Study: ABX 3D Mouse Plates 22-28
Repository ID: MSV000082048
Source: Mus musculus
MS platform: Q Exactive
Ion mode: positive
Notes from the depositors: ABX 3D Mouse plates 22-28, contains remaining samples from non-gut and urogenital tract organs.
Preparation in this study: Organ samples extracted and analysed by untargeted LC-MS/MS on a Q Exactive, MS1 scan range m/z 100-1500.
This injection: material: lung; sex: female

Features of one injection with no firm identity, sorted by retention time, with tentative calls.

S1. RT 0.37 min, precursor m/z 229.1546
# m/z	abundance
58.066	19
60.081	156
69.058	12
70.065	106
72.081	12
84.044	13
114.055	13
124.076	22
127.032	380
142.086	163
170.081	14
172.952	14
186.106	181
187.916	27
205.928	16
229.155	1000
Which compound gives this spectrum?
The ion is C11H21N2O3+. This scan alone may not settle the call.

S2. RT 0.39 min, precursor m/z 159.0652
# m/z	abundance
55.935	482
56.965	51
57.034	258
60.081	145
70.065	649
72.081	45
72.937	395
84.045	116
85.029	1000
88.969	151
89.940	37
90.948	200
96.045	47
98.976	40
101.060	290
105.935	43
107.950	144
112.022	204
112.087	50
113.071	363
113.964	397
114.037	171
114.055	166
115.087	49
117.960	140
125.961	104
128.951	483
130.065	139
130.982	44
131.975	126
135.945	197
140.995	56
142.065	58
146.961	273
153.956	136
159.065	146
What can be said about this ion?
Small ions: 114.055 C5H8NO2+, 113.071 C5H9N2O+, 101.060 C5H9O2+, 85.029 C4H5O2+, 84.045 C4H6NO+, 57.034 C3H5O+.

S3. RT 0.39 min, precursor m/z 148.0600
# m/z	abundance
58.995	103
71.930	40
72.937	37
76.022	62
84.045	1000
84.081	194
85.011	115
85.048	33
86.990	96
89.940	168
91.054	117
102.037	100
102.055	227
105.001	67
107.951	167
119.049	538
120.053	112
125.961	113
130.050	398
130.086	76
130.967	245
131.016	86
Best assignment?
[M+H]+ of C5H9NO4: glutamic acid, NC(CCC(=O)O)C(=O)O.

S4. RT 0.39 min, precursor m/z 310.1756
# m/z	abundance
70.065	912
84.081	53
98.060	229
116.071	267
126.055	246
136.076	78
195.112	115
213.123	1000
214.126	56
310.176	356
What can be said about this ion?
[M+H]+ of C15H23N3O4; probably Pro-Pro-Pro, O=C(O)C1CCCN1C(=O)C1CCCN1C(=O)C1CCCN1 or a near isomer. Estimated probability 0.79.
Fragment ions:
  70.065 = C4H8N+
  84.081 = C5H10N+
  98.060 = C5H8NO+
  116.071 = C5H10NO2+
  126.055 = C6H8NO2+
  136.076 = C8H10NO+
  195.112 = C10H15N2O2+
  213.123 = C10H17N2O3+ loss of C5H7NO
  310.176 = C15H24N3O4+ (precursor)
Candidates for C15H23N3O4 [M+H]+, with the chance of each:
  Pro-Pro-Pro, O=C(O)C1CCCN1C(=O)C1CCCN1C(=O)C1CCCN1: 79%
  something else: 21%

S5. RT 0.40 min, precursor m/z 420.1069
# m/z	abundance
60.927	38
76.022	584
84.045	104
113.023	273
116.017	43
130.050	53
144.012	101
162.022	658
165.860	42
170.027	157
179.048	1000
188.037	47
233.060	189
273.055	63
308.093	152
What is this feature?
Likely formula C15H21N3O9S ([M+H]+, ion C15H22N3O9S+). Class: Carboxylic acids and derivatives. Estimated probability 0.90.
Fragment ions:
  76.022 = C2H6NS+
  84.045 = C4H6NO+
  113.023 = C5H5O3+
  116.017 = C4H6NOS+
  130.050 = C5H8NO3+
  144.012 = C5H6NO2S+
  162.022 = C5H8NO3S+
  170.027 = C7H8NO2S+
  188.037 = C7H10NO3S+
  233.060 = C8H13N2O4S+
  273.055 = C10H13N2O5S+

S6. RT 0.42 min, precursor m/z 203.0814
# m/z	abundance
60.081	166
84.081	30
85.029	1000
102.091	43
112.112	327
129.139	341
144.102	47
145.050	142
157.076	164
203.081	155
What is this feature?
The ion is C11H11N2O2+. This scan alone may not settle the call. Estimated probability 0.97.
Fragment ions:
  85.029 = C4H5O2+
  157.076 = C10H9N2+ loss of CH2O2
  203.081 = C11H11N2O2+ (precursor)
Candidates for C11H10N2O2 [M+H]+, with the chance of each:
  Imino-tryptophan, N=C(Cc1c[nH]c2ccccc12)C(=O)O: 6%
  1,2,3,6-tetrahydropyrrolo[3,2-e]indole-2-carboxylic acid, O=C(O)C1Cc2c(ccc3[nH]ccc23)N1: 5%
  something else: 89%

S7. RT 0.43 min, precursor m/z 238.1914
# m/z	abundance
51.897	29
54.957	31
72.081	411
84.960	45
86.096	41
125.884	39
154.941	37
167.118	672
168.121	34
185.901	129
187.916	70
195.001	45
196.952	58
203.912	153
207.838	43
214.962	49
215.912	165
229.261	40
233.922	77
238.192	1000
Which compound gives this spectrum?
Small ions: 167.118 C9H15N2O+, 86.096 C5H12N+, 72.081 C4H10N+.

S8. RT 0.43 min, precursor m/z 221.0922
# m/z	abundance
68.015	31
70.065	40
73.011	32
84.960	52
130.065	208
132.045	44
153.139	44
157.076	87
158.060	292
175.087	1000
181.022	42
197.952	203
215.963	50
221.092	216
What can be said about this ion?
Tentatively Oxindolylalanine, NC(CC1C(=O)Nc2ccccc21)C(=O)O (C11H12N2O3, [M+H]+). Estimated probability 0.65.
Fragment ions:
  130.065 = C9H8N+ loss of C2H5NO3
  132.045 = C8H6NO+ loss of C3H7NO2
  157.076 = C10H9N2+ loss of CH2O2 + H2O
  158.060 = C10H8NO+ loss of CH5NO2
  175.087 = C10H11N2O+ loss of CH2O2
  221.092 = C11H13N2O3+ (precursor)
Candidates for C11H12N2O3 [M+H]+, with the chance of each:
  Oxindolylalanine, NC(CC1C(=O)Nc2ccccc21)C(=O)O: 65%
  O=C(O)C1CC2c3ccccc3NOC2N1: 6%
  something else: 29%

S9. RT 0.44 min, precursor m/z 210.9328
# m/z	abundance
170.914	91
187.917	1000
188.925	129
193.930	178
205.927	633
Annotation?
Reads as inorganic or metal-containing ion. Estimated probability 0.80.

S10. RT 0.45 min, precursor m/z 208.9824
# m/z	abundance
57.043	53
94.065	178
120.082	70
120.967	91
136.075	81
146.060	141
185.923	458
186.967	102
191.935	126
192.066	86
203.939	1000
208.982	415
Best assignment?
Reads as inorganic or metal-containing ion. Estimated probability 0.80.

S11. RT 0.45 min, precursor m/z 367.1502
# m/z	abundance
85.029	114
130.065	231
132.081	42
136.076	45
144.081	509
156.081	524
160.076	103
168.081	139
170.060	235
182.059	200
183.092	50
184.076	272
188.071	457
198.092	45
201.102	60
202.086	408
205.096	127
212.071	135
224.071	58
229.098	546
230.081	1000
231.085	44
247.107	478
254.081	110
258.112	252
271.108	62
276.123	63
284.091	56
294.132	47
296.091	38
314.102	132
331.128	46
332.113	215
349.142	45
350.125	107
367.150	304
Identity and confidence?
[M+H]+ of C17H22N2O7; probably 1-beta-D-Glucopyranosyl-L-tryptophan, NC(Cc1cn(C2OC(CO)C(O)C(O)C2O)c2ccccc12)C(=O)O or a near isomer. Estimated probability 0.75.
Fragment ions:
  85.029 = C4H5O2+
  130.065 = C9H8N+
  132.081 = C9H10N+
  136.076 = C8H10NO+
  144.081 = C10H10N+
  156.081 = C11H10N+
  160.076 = C10H10NO+
  168.081 = C12H10N+
  170.060 = C11H8NO+
  182.059 = C12H8NO+
  183.092 = C12H11N2+
  184.076 = C12H10NO+
  188.071 = C11H10NO2+
  198.092 = C13H12NO+
  201.102 = C12H13N2O+
  202.086 = C12H12NO2+
  205.096 = C11H13N2O2+
  224.071 = C14H10NO2+
  229.098 = C13H13N2O2+
  230.081 = C13H12NO3+
  247.107 = C13H15N2O3+
  254.081 = C15H12NO3+
  258.112 = C15H16NO3+
  271.108 = C15H15N2O3+ loss of C2H8O4
  276.123 = C15H18NO4+ loss of C2H5NO3
  284.091 = C16H14NO4+ loss of CH9NO3
  314.102 = C17H16NO5+ loss of 2 H2O + NH3
  331.128 = C17H19N2O5+ loss of 2 H2O
  332.113 = C17H18NO6+ loss of H2O + NH3
  367.150 = C17H23N2O7+ (precursor)
Candidates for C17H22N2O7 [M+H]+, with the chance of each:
  Tryptophan 2-C-mannoside, NC(Cc1c(C2OC(CO)C(O)C(O)C2O)[nH]c2ccccc12)C(=O)O: 30%
  O=C(O)C1Cc2c([nH]c3ccccc23)C(C(O)C(O)C(O)C(O)CO)N1: 12%
  1-beta-D-Glucopyranosyl-L-tryptophan, NC(Cc1cn(C2OC(CO)C(O)C(O)C2O)c2ccccc12)C(=O)O: 10%
  something else: 48%

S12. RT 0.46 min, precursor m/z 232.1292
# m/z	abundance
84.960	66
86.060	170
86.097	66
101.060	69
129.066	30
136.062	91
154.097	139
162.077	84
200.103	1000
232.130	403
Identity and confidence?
Likely formula C9H17N3O4 ([M+H]+, ion C9H18N3O4+). Class: Carboxylic acids and derivatives. This scan alone may not settle the call. Estimated probability 0.76.
Fragment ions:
  86.060 = C4H8NO+
  86.097 = C5H12N+
  101.060 = C5H9O2+
  154.097 = C7H12N3O+ loss of C2H6O3
  200.103 = C8H14N3O3+ loss of CH4O
  232.130 = C9H18N3O4+ (precursor)

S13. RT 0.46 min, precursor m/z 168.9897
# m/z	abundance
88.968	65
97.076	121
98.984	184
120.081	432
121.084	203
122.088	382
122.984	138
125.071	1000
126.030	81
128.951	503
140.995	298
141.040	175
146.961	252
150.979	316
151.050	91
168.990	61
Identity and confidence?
Losses from the precursor: H2O to 150.979, CO to 140.995, CH2O2 to 122.984.

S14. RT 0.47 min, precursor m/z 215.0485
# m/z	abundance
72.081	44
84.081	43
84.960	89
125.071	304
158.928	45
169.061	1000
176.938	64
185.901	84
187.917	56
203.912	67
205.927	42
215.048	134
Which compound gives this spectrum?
Likely formula C8H10N2O3S ([M+H]+, ion C8H11N2O3S+). This scan alone may not settle the call. Estimated probability 0.73.
Fragment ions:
  84.081 = C5H10N+
  125.071 = C6H9N2O+ loss of C2H2O2S
  169.061 = C7H9N2O3+ loss of CH2S
  215.048 = C8H11N2O3S+ (precursor)

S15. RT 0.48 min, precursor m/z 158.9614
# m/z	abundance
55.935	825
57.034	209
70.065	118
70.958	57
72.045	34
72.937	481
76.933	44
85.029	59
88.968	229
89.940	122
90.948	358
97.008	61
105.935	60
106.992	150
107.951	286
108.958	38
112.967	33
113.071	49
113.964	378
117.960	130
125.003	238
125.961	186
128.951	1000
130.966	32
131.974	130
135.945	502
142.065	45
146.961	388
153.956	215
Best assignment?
Reads as inorganic or metal-containing ion. Estimated probability 0.80.
